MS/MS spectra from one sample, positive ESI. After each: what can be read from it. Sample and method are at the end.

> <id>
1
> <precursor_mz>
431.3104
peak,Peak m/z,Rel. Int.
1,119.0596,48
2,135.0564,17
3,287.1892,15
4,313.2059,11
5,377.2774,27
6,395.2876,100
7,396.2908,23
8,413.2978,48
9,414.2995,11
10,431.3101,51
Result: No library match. Formula: undetermined. Losses from the precursor: H2O to 413.2978, 2 H2O to 395.2876, 3 H2O to 377.2774. Low-mass fragments fit 119.0596 C7H7N2+. RT = 5.0 min

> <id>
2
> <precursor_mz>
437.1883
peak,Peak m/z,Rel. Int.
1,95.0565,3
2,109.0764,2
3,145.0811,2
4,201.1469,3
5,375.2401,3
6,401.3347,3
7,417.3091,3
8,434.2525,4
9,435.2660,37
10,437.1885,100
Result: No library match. Formula: undetermined. Low-mass fragments fit 109.0764 C6H9N2+. RT = 5.0 min

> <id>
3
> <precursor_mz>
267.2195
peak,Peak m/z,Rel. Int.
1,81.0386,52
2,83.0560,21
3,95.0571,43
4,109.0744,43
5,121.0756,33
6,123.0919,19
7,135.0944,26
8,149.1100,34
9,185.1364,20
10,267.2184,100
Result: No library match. Formula: undetermined. Low-mass fragments fit 123.0919 C7H11N2+, 121.0756 C7H9N2+. RT = 5.1 min

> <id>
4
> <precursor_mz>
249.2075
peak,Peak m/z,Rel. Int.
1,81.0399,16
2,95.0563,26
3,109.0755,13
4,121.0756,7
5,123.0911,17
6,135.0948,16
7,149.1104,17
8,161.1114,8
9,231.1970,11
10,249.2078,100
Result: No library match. Formula: undetermined. Low-mass fragments fit 123.0911 C7H11N2+, 121.0756 C7H9N2+, 109.0755 C6H9N2+. RT = 5.1 min

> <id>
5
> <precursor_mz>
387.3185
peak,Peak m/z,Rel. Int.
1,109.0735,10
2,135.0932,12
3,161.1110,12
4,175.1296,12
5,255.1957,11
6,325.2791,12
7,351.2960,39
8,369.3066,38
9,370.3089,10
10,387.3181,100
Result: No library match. Formula: undetermined. Losses from the precursor: H2O to 369.3066, 2 H2O to 351.2960. RT = 5.1 min

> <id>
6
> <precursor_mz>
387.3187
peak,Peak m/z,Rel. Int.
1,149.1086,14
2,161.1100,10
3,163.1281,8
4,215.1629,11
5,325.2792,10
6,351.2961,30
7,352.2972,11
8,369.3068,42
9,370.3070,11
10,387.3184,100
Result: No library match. Formula: undetermined. Losses from the precursor: H2O to 369.3068, 2 H2O to 351.2961. RT = 5.1 min

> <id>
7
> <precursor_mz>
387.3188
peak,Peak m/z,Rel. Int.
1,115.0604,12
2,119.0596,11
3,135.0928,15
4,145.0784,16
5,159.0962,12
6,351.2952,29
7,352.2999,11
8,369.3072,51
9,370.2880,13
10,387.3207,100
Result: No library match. Formula: undetermined. Losses from the precursor: H2O to 369.3072, 2 H2O to 351.2952. Low-mass fragments fit 119.0596 C7H7N2+. RT = 5.1 min

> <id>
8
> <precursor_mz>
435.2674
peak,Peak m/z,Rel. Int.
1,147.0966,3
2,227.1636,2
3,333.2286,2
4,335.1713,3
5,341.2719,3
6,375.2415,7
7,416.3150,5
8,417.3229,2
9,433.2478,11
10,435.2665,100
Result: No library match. Formula: undetermined. RT = 5.2 min

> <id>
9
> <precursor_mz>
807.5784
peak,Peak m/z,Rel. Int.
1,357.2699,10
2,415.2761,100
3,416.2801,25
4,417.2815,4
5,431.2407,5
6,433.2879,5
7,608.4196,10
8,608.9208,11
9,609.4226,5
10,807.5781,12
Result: Ion formula C48H80NaO8+; adduct and structure open. This scan alone may not settle the call. Much of the strong signal is not assigned to this ion. RT = 5.2 min

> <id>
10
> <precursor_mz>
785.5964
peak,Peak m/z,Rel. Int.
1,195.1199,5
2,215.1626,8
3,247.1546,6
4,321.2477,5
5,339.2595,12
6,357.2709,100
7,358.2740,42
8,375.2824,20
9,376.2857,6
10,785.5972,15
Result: Tentative composition C48H81O8+. Much of the strong signal is not assigned to this ion. RT = 5.2 min

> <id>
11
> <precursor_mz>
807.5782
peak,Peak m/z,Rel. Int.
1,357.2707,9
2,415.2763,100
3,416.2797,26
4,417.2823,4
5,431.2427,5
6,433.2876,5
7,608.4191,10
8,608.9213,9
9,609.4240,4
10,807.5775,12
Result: Ion formula C48H80NaO8+; adduct and structure open. This scan alone may not settle the call. Much of the strong signal is not assigned to this ion. RT = 5.2 min

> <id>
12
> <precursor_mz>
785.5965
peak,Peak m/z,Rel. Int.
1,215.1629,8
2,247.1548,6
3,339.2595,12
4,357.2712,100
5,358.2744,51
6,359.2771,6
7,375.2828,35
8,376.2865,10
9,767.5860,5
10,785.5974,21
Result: Tentative composition C48H81O8+. Much of the strong signal is not assigned to this ion. RT = 5.2 min

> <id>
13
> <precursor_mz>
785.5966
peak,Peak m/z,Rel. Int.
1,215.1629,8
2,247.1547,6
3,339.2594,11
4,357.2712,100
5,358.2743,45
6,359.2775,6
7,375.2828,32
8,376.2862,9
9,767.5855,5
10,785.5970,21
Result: Tentative composition C48H81O8+. Much of the strong signal is not assigned to this ion. RT = 5.2 min

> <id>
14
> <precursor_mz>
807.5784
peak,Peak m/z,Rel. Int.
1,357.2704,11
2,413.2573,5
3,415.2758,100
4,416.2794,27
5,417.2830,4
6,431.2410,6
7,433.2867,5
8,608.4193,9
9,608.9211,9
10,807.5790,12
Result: Ion formula C48H80NaO8+; adduct and structure open. This scan alone may not settle the call. Much of the strong signal is not assigned to this ion. RT = 5.2 min

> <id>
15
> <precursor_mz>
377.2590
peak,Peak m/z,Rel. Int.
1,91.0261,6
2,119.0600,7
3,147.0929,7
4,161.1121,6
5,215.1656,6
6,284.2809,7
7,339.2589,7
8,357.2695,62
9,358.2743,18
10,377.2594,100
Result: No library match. Formula: undetermined. Low-mass fragments fit 119.0600 C7H7N2+. RT = 5.3 min

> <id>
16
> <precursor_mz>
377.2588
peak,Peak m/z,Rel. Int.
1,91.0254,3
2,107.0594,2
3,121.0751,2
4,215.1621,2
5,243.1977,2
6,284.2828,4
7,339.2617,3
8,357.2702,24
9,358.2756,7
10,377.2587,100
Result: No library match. Formula: undetermined. Low-mass fragments fit 121.0751 C7H9N2+. RT = 5.3 min

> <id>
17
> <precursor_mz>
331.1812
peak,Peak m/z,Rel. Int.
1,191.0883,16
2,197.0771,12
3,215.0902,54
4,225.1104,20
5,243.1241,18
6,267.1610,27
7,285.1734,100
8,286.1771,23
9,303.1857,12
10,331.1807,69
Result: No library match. Formula: undetermined. Losses from the precursor: CO to 303.1857, CH2O2 to 285.1734. RT = 5.3 min

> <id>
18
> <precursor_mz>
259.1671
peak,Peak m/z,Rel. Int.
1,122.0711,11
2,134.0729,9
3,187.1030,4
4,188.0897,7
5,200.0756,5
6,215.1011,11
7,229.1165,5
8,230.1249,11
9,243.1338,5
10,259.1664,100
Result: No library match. Formula: undetermined. Low-mass fragments fit 122.0711 C6H8N3+. RT = 5.4 min

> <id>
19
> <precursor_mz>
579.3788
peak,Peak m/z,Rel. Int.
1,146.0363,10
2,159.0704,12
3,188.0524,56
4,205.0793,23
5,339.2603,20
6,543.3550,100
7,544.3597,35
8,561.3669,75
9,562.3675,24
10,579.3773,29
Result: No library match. Formula: undetermined. Losses from the precursor: H2O to 561.3669, 2 H2O to 543.3550. RT = 5.4 min

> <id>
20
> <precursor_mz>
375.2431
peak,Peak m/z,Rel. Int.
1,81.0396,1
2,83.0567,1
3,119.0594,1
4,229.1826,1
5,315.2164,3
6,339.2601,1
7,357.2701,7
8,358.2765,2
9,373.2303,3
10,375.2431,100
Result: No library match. Formula: undetermined. Losses from the precursor: C6H10O4 to 229.1826. RT = 5.4 min

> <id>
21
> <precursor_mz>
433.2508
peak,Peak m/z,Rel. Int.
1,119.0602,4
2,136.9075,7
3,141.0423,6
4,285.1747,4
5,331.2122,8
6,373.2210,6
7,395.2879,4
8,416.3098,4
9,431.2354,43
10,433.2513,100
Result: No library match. Formula: undetermined. Low-mass fragments fit 119.0602 C7H7N2+. RT = 5.4 min

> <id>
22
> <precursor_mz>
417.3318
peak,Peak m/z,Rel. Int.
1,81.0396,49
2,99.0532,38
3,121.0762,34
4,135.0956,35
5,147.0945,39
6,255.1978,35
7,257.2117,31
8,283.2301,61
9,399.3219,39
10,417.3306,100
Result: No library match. Formula: undetermined. Low-mass fragments fit 121.0762 C7H9N2+. RT = 5.4 min

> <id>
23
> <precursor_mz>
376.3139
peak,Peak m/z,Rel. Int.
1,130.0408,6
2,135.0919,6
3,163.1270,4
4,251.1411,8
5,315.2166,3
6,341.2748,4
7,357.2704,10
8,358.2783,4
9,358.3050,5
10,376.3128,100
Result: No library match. Formula: undetermined. Losses from the precursor: H2O + NH3 to 341.2748. Low-mass fragments fit 135.0919 C8H11N2+. RT = 5.5 min

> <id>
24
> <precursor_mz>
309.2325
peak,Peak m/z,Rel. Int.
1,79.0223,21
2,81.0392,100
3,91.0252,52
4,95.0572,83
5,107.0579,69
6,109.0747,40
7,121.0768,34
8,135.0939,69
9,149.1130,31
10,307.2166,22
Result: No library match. Formula: undetermined. RT = 5.5 min

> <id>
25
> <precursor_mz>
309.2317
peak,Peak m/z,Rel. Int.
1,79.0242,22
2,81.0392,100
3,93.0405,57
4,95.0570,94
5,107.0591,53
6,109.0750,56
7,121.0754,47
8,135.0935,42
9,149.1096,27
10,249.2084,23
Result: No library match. Formula: undetermined. Losses from the precursor: C2H4O2 to 249.2084. Low-mass fragments fit 121.0754 C7H9N2+. RT = 5.5 min

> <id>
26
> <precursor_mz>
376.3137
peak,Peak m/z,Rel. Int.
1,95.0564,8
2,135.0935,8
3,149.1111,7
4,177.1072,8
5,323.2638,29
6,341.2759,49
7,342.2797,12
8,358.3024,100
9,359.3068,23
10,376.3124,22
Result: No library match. Formula: undetermined. Losses from the precursor: H2O to 358.3024, H2O + NH3 to 341.2759. RT = 5.6 min

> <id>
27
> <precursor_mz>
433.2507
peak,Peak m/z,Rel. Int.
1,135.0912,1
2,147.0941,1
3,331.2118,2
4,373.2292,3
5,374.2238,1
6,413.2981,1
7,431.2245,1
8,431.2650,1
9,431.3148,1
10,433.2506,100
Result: Tentative composition C27H33N2O3+. RT = 5.6 min

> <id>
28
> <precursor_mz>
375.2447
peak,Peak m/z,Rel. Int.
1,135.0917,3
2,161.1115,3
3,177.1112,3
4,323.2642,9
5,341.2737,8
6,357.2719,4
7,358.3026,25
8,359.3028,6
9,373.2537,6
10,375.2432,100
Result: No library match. Formula: undetermined. Low-mass fragments fit 135.0917 C8H11N2+. RT = 5.6 min

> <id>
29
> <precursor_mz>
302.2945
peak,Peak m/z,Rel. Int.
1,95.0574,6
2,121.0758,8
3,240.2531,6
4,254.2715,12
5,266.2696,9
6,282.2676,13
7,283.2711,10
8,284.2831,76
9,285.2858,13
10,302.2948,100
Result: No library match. Formula: undetermined. Losses from the precursor: H2O to 284.2831. RT = 5.6 min

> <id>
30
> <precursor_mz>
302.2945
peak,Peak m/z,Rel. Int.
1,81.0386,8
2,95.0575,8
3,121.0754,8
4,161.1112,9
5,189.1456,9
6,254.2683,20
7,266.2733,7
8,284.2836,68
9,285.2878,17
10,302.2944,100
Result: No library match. Formula: undetermined. Losses from the precursor: H2O to 284.2836. RT = 5.6 min

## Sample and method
Organism: Homo sapiens
Acquired on: maXis
Material: feces on swab
Treatment: storage in 95% ethanol
Title: 20200205 FecalKit LCMS Evaluation
Tags: fecal, swabs
